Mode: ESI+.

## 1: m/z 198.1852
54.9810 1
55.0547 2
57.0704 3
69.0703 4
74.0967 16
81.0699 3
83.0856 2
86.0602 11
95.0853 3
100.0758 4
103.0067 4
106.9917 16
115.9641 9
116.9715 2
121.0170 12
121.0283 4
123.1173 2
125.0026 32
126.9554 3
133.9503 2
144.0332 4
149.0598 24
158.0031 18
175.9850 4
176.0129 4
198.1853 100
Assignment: C12H24NO+; most likely C12H23NO as [M+H]+. No structure assigned. tR 9.6 min.

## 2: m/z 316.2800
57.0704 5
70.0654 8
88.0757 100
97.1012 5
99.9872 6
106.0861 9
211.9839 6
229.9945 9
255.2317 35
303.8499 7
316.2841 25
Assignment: No annotation. tR 9.6 min.

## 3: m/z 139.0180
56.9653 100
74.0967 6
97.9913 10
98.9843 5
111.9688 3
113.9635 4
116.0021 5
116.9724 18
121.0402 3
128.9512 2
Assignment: Reads as inorganic or metal-containing ion. Estimated probability 0.80. tR 9.6 min.

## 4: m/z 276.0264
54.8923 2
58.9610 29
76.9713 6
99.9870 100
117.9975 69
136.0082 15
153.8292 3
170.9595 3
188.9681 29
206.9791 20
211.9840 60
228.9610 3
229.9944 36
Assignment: Reads as inorganic or metal-containing ion. Estimated probability 0.80. tR 9.7 min.

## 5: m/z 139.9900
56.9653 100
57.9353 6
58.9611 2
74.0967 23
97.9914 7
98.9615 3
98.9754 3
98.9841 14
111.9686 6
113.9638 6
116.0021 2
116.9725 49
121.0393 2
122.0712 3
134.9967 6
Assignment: Reads as inorganic or metal-containing ion. Estimated probability 0.80. tR 9.8 min.

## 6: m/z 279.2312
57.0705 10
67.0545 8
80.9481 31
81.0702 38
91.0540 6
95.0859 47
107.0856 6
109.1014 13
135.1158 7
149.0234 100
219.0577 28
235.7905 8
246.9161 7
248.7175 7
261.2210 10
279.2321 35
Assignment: The ion is C18H31O2+. tR 9.9 min.

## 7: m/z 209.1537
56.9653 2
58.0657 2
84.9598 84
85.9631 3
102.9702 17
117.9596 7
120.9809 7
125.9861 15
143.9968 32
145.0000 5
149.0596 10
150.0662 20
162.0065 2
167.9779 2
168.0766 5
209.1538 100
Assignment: Best ion formula, uncertain: C13H21O2+. This spectrum alone may not be enough to confirm it. Much of the strong signal is not assigned to this ion. tR 9.9 min.

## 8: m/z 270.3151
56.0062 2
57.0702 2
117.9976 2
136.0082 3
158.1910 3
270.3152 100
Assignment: The ion is C18H40N+. tR 10.0 min.

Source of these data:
Mass spectrometer: Q-Exactive plus
Run details: run type: blank
Study: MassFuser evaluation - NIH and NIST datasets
